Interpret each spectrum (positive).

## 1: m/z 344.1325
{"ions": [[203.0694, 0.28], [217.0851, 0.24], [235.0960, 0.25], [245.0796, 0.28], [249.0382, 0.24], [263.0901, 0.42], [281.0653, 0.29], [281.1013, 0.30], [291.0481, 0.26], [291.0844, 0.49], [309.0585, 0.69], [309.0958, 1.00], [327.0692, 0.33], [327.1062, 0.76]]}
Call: Ion C15H22NO8+, likely [M+NH4]+ of C15H18O8; structure open. This scan alone may not settle the call. Elutes at 124 s.
Peaks:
- 203.0694 C12H11O3+
- 217.0851 C13H13O3+
- 235.0960 C13H15O4+
- 245.0796 C14H13O4+
- 249.0382 C12H9O6+
- 263.0901 C14H15O5+
- 281.0653 C13H13O7+
- 281.1013 C14H17O6+
- 291.0844 C15H15O6+
- 309.0958 C15H17O7+
- 327.1062 C15H19O8+

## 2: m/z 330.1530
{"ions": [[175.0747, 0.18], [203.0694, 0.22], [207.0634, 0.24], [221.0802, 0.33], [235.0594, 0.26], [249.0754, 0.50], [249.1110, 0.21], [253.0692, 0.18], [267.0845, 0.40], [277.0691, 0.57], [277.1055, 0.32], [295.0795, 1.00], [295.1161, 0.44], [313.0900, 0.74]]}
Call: The ion is C15H24NO7+. This scan alone may not settle the call. Elutes at 125 s.

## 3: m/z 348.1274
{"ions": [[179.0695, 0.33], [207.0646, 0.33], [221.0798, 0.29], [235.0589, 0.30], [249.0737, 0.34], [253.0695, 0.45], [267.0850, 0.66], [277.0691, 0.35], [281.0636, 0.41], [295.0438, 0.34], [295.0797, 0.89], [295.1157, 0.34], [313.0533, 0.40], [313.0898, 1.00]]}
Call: Ion C14H22NO9+, likely [M+NH4]+ of C14H18O9; structure open. This scan alone may not settle the call. Elutes at 125 s.
Peaks:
- 179.0695 C10H11O3+
- 207.0646 C11H11O4+
- 221.0798 C12H13O4+
- 235.0589 C12H11O5+
- 249.0737 C13H13O5+
- 253.0695 C12H13O6+
- 267.0850 C13H15O6+
- 277.0691 C14H13O6+
- 281.0636 C13H13O7+
- 295.0797 C14H15O7+
- 313.0898 C14H17O8+

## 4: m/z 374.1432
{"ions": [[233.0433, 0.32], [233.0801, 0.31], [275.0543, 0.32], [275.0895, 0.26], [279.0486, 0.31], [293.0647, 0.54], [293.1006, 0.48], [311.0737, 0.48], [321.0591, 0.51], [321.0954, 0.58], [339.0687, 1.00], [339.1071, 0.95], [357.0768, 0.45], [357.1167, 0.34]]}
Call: Ion C16H24NO9+, likely [M+NH4]+ of C16H20O9; structure open. Elutes at 125 s.
Peaks:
- 233.0801 C13H13O4+
- 275.0543 C14H11O6+
- 275.0895 C15H15O5+
- 279.0486 C13H11O7+
- 293.0647 C14H13O7+
- 293.1006 C15H17O6+
- 321.0954 C16H17O7+
- 339.1071 C16H19O8+
- 357.1167 C16H21O9+

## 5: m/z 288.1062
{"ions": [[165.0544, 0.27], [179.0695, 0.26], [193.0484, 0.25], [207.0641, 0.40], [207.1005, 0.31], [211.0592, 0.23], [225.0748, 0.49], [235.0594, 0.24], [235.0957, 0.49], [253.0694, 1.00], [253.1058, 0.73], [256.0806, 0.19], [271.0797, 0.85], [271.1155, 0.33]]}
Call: Ion C12H18NO7+, likely [M+NH4]+ of C12H14O7; structure open. Elutes at 126 s.
Peaks:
- 165.0544 C9H9O3+
- 179.0695 C10H11O3+
- 193.0484 C10H9O4+
- 207.0641 C11H11O4+
- 211.0592 C10H11O5+
- 225.0748 C11H13O5+
- 235.0594 C12H11O5+
- 253.0694 C12H13O6+
- 256.0806 C11H14NO6+
- 271.0797 C12H15O7+

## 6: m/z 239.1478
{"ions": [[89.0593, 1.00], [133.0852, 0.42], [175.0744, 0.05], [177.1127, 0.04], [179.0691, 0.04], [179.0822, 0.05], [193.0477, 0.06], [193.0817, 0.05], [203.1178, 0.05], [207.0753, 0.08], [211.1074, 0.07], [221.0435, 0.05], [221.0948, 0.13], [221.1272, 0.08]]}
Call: [M+H]+ of C10H22O6; a weak lead is pentaethylene glycol, OCCOCCOCCOCCOCCO or something close to it. Class: Organooxygen compounds. Elutes at 126 s.
Peaks:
- 89.0593 C4H9O2+
- 133.0852 C6H13O3+
Candidates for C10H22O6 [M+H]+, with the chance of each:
- pentaethylene glycol, OCCOCCOCCOCCOCCO 0.43
- none of these 0.57

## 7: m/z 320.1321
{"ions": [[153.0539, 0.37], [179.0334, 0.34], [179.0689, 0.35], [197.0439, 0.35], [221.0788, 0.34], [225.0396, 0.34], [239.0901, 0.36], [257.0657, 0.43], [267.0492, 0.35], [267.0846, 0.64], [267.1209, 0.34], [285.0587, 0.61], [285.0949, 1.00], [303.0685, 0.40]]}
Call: Best ion formula, uncertain: C13H22NO8+. This scan alone may not settle the call. Elutes at 128 s.
Peaks:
- 153.0539 C8H9O3+
- 179.0689 C10H11O3+
- 239.0901 C12H15O5+
- 267.0846 C13H15O6+
- 285.0949 C13H17O7+

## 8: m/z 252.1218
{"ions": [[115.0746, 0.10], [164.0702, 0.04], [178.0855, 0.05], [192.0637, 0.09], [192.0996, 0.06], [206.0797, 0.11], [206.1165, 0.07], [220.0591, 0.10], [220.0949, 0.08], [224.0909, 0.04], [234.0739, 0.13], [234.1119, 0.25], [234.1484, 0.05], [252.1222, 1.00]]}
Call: Ion C13H18NO4+, likely [M+H]+ of C13H17NO4; structure open. Elutes at 130 s.
Peaks:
- 115.0746 C6H11O2+
- 164.0702 C9H10NO2+
- 178.0855 C10H12NO2+
- 206.0797 C11H12NO3+
- 206.1165 C12H16NO2+
- 224.0909 C11H14NO4+
- 234.1119 C13H16NO3+
- 252.1222 C13H18NO4+ precursor

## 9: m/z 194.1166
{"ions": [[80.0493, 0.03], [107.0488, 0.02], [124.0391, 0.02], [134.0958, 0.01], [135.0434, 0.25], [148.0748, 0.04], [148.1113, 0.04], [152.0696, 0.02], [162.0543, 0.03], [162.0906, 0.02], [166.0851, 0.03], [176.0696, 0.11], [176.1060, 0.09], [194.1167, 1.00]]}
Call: Ion C11H16NO2+, likely [M+H]+ of C11H15NO2; structure open. Elutes at 130 s.
Peaks:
- 80.0493 C5H6N+
- 107.0488 C7H7O+
- 124.0391 C6H6NO2+
- 134.0958 C9H12N+
- 135.0434 C8H7O2+
- 148.0748 C9H10NO+
- 148.1113 C10H14N+
- 152.0696 C8H10NO2+
- 162.0906 C10H12NO+
- 166.0851 C9H12NO2+
- 176.1060 C11H14NO+
- 194.1167 C11H16NO2+ precursor
Candidates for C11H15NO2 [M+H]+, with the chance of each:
- 2-phenyl-2-(propylamino)acetic acid, CCCNC(C(=O)O)c1ccccc1 0.13
- 2-phenyl-2-(trimethylazaniumyl)acetate, C[N+](C)(C)C(C(=O)[O-])c1ccccc1 0.07
- none of these 0.80

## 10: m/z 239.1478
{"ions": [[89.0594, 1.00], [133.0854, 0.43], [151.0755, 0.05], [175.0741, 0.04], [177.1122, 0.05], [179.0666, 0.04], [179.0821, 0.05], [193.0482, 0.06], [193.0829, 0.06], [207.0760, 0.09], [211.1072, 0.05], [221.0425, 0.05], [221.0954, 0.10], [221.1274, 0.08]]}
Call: Tentatively pentaethylene glycol, OCCOCCOCCOCCOCCO (C10H22O6, [M+H]+). Class: Organooxygen compounds. Elutes at 132 s.
Peaks:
- 89.0594 C4H9O2+
- 133.0854 C6H13O3+
- 151.0755 C9H11O2+
- 177.1122 C8H17O4+
Candidates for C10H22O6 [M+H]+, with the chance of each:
- pentaethylene glycol, OCCOCCOCCOCCOCCO 0.50
- none of these 0.50

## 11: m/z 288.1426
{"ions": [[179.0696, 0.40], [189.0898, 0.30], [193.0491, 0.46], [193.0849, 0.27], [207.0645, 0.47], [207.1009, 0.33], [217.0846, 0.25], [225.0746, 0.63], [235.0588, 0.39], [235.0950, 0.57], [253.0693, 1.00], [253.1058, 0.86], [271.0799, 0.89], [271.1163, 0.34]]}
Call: Precursor loses NH3 to 271.1163, H2O + NH3 to 253.1058. Elutes at 133 s.

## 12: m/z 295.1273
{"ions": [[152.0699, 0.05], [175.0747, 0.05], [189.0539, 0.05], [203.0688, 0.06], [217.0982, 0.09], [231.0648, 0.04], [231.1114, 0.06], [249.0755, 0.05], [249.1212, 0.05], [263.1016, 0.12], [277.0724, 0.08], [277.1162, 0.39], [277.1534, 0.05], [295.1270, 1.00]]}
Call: Best ion formula, uncertain: C14H19N2O5+. Elutes at 134 s.
Peaks:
- 152.0699 C8H10NO2+
- 175.0747 C11H11O2+
- 189.0539 C11H9O3+
- 203.0688 C12H11O3+
- 231.0648 C13H11O4+
- 231.1114 C13H15N2O2+
- 249.0755 C13H13O5+
- 263.1016 C13H15N2O4+
- 277.1162 C14H17N2O4+
- 295.1270 C14H19N2O5+ precursor

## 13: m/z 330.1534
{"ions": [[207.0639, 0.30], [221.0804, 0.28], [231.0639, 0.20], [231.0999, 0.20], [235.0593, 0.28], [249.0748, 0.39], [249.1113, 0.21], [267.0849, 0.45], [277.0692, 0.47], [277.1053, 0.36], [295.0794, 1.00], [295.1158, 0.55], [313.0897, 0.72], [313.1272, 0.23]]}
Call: Ion C15H24NO7+, likely [M+NH4]+ of C15H20O7; structure open. Elutes at 134 s.
Peaks:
- 221.0804 C12H13O4+
- 231.0639 C13H11O4+
- 231.0999 C14H15O3+
- 235.0593 C12H11O5+
- 249.0748 C13H13O5+
- 249.1113 C14H17O4+
- 267.0849 C13H15O6+
- 277.1053 C15H17O5+
- 295.1158 C15H19O6+
- 313.1272 C15H21O7+

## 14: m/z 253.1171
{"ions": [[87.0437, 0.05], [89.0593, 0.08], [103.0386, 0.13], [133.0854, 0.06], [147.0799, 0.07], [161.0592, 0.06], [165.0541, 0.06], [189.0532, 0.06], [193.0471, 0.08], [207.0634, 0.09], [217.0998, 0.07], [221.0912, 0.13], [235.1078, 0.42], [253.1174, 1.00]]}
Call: The ion is C12H17N2O4+. Elutes at 134 s.
Peaks:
- 87.0437 C4H7O2+
- 89.0593 C4H9O2+
- 103.0386 C4H7O3+
- 133.0854 C6H13O3+
- 147.0799 C10H11O+
- 161.0592 C10H9O2+
- 165.0541 C9H9O3+
- 189.0532 C11H9O3+
- 207.0634 C11H11O4+
- 221.0912 C11H13N2O3+
- 253.1174 C12H17N2O4+ precursor
Candidates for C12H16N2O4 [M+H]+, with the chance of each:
- 3-ethyl-2,5-pyrazinedipropanoic acid, CCc1nc(CCC(=O)O)cnc1CCC(=O)O 0.13
- none of these 0.87

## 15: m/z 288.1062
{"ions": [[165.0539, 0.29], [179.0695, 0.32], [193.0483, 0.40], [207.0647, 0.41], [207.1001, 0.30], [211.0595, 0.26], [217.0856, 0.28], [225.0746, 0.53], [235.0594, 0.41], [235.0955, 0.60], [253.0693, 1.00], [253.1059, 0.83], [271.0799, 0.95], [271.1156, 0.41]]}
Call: Ion C12H18NO7+, likely [M+NH4]+ of C12H14O7; structure open. Elutes at 134 s.
Peaks:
- 165.0539 C9H9O3+
- 179.0695 C10H11O3+
- 193.0483 C10H9O4+
- 207.0647 C11H11O4+
- 211.0595 C10H11O5+
- 225.0746 C11H13O5+
- 235.0594 C12H11O5+
- 253.0693 C12H13O6+
- 271.0799 C12H15O7+

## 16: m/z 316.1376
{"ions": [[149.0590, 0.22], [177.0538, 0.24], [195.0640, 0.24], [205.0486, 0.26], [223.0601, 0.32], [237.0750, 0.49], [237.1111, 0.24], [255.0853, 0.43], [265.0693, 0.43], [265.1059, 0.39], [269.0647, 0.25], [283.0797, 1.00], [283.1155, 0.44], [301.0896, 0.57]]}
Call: Likely calcium adduct ion: CaC8H26N3O7+. Elutes at 136 s.

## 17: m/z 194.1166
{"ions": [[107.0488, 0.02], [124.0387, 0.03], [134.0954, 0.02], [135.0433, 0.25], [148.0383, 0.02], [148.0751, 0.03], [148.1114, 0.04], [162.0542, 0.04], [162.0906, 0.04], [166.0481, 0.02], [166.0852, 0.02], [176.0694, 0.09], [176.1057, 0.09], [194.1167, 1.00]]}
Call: Ion C11H16NO2+, likely [M+H]+ of C11H15NO2; structure open. Elutes at 136 s.
Peaks:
- 107.0488 C7H7O+
- 124.0387 C6H6NO2+
- 134.0954 C9H12N+
- 135.0433 C8H7O2+
- 148.0751 C9H10NO+
- 148.1114 C10H14N+
- 162.0906 C10H12NO+
- 166.0852 C9H12NO2+
- 176.1057 C11H14NO+
- 194.1167 C11H16NO2+ precursor
Candidates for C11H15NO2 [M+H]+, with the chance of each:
- 2-phenyl-2-(propylamino)acetic acid, CCCNC(C(=O)O)c1ccccc1 0.13
- 2-phenyl-2-(trimethylazaniumyl)acetate, C[N+](C)(C)C(C(=O)[O-])c1ccccc1 0.07
- none of these 0.80

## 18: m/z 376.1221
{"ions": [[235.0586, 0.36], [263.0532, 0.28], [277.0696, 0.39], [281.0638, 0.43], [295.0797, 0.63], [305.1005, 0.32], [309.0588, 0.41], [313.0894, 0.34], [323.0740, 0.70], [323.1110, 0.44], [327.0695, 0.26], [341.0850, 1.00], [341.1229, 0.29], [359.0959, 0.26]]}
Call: Precursor loses NH3 to 359.0959, H2O + NH3 to 341.0850. Ranked ion formulas (unconfirmed): C15H22NO10+ 0.90. Top candidate: [M+NH4]+ of C15H18O10. Assuming C15H22NO10+: main product ions: 359.0959 C15H19O10+, 341.0850 C15H17O9+, 327.0695 C14H15O9+, 323.0740 C15H15O8+, 309.0588 C14H13O8+, 295.0797 C14H15O7+, 281.0638 C13H13O7+, 277.0696 C14H13O6+, 263.0532 C13H11O6+, 235.0586 C12H11O5+. Elutes at 138 s.

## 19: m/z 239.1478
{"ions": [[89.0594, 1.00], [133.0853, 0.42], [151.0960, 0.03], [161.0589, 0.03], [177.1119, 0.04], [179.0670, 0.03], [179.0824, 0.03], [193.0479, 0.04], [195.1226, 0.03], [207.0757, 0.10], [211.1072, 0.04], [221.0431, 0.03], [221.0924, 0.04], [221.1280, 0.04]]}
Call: Tentatively pentaethylene glycol, OCCOCCOCCOCCOCCO (C10H22O6, [M+H]+). Class: Organooxygen compounds. Elutes at 138 s.
Peaks:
- 89.0594 C4H9O2+
- 133.0853 C6H13O3+
Candidates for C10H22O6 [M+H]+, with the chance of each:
- pentaethylene glycol, OCCOCCOCCOCCOCCO 0.54
- none of these 0.46

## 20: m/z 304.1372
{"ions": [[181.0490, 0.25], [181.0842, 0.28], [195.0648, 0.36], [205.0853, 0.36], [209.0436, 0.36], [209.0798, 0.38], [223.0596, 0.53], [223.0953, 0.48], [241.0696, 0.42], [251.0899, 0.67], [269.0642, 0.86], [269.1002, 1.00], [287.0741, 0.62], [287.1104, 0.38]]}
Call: Ion C13H22NO7+, likely [M+NH4]+ of C13H18O7; structure open. Elutes at 139 s.
Peaks:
- 181.0842 C10H13O3+
- 195.0648 C10H11O4+
- 205.0853 C12H13O3+
- 209.0436 C10H9O5+
- 209.0798 C11H13O4+
- 223.0596 C11H11O5+
- 223.0953 C12H15O4+
- 241.0696 C11H13O6+
- 251.0899 C13H15O5+
- 269.1002 C13H17O6+
- 287.1104 C13H19O7+

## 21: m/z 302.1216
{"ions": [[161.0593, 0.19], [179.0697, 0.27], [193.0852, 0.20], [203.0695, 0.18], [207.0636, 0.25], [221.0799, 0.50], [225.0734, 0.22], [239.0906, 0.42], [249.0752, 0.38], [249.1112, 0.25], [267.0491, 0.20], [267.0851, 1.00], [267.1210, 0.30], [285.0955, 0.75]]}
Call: Best ion formula, uncertain: C13H20NO7+. Elutes at 139 s.
Peaks:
- 161.0593 C10H9O2+
- 179.0697 C10H11O3+
- 193.0852 C11H13O3+
- 203.0695 C12H11O3+
- 207.0636 C11H11O4+
- 221.0799 C12H13O4+
- 239.0906 C12H15O5+
- 249.0752 C13H13O5+
- 267.0851 C13H15O6+
- 285.0955 C13H17O7+

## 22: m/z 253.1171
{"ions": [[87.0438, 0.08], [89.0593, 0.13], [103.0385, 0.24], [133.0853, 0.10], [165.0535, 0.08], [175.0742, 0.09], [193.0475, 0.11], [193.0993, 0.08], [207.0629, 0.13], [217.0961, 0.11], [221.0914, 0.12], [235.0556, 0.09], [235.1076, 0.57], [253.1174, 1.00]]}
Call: Ion C12H17N2O4+, likely [M+H]+ of C12H16N2O4; structure open. Elutes at 140 s.
Peaks:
- 87.0438 C4H7O2+
- 89.0593 C4H9O2+
- 103.0385 C4H7O3+
- 133.0853 C6H13O3+
- 165.0535 C9H9O3+
- 175.0742 C11H11O2+
- 217.0961 C12H13N2O2+
- 221.0914 C11H13N2O3+
- 235.1076 C12H15N2O3+
- 253.1174 C12H17N2O4+ precursor
Candidates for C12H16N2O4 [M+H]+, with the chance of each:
- 3-ethyl-2,5-pyrazinedipropanoic acid, CCc1nc(CCC(=O)O)cnc1CCC(=O)O 0.42
- none of these 0.58

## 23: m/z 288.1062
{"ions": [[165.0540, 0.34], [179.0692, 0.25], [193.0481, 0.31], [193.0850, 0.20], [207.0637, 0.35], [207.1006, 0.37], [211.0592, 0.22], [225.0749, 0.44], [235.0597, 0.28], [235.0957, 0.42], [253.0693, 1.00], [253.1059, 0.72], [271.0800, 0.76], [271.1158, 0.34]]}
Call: Ion C12H18NO7+, likely [M+NH4]+ of C12H14O7; structure open. Elutes at 140 s.
Peaks:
- 165.0540 C9H9O3+
- 179.0692 C10H11O3+
- 193.0481 C10H9O4+
- 193.0850 C11H13O3+
- 207.0637 C11H11O4+
- 211.0592 C10H11O5+
- 225.0749 C11H13O5+
- 235.0597 C12H11O5+
- 253.0693 C12H13O6+
- 271.0800 C12H15O7+

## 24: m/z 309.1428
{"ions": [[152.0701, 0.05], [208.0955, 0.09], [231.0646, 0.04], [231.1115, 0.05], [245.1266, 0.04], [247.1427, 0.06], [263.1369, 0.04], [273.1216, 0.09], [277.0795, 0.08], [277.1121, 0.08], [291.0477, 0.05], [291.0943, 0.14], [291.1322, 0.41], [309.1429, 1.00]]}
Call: Ion C15H21N2O5+, likely [M+H]+ of C15H20N2O5; structure open. Elutes at 142 s.
Peaks:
- 152.0701 C8H10NO2+
- 208.0955 C11H14NO3+
- 231.0646 C13H11O4+
- 231.1115 C13H15N2O2+
- 245.1266 C14H17N2O2+
- 247.1427 C14H19N2O2+
- 273.1216 C15H17N2O3+
- 291.1322 C15H19N2O4+
- 309.1429 C15H21N2O5+ precursor

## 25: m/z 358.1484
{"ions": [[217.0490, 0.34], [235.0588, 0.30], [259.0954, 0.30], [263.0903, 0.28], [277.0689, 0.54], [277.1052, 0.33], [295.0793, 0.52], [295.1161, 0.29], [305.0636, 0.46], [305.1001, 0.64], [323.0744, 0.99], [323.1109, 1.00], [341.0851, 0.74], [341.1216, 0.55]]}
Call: Reads as metal adduct ion. Elutes at 142 s.

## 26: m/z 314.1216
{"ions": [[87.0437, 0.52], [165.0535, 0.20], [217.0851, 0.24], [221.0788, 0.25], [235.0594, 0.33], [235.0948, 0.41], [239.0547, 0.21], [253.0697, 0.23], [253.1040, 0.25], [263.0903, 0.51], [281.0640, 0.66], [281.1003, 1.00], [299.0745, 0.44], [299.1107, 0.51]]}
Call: Best ion formula, uncertain: C14H20NO7+. This scan alone may not settle the call. Elutes at 142 s.
Peaks:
- 87.0437 C4H7O2+
- 165.0535 C9H9O3+
- 217.0851 C13H13O3+
- 235.0594 C12H11O5+
- 235.0948 C13H15O4+
- 239.0547 C11H11O6+
- 253.0697 C12H13O6+

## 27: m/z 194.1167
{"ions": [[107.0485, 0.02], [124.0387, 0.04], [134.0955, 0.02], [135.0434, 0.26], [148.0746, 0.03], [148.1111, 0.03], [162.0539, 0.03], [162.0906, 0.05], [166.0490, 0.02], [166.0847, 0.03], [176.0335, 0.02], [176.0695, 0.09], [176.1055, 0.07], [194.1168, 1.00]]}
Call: Ion C11H16NO2+, likely [M+H]+ of C11H15NO2; structure open. Elutes at 143 s.
Peaks:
- 107.0485 C7H7O+
- 124.0387 C6H6NO2+
- 134.0955 C9H12N+
- 135.0434 C8H7O2+
- 148.0746 C9H10NO+
- 148.1111 C10H14N+
- 162.0906 C10H12NO+
- 166.0847 C9H12NO2+
- 176.1055 C11H14NO+
- 194.1168 C11H16NO2+ precursor
Candidates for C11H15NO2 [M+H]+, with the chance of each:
- 2-phenyl-2-(propylamino)acetic acid, CCCNC(C(=O)O)c1ccccc1 0.13
- 2-phenyl-2-(trimethylazaniumyl)acetate, C[N+](C)(C)C(C(=O)[O-])c1ccccc1 0.07
- none of these 0.80

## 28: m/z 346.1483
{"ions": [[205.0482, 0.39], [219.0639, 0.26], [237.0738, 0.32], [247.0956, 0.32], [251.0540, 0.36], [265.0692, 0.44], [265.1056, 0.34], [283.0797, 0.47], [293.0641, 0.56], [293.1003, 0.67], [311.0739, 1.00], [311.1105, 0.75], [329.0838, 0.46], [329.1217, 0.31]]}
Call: Reads as metal adduct ion. Elutes at 143 s.

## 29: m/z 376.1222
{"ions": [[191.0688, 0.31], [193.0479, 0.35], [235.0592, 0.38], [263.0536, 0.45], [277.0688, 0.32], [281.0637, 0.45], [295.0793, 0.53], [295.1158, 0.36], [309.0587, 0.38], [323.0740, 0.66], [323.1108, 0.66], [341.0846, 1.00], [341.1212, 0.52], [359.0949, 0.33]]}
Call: Precursor loses NH3 to 359.0949, H2O + NH3 to 341.0846. Elutes at 144 s.

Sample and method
Source given for the study: environmental samples
Instrument: Q Exactive
Study design: Non-targeted LC-MS/MS of dissolved organic matter extracted from Amazon rain-forest soil water. Samples appear to be taken at several sites, replicate plots and depths or times, alongside blanks and QC runs.
Material: soil dissolved organic matter
Method: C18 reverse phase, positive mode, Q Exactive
Extract: solid phase extraction (PPL), methanol
Dataset: Soil DOM
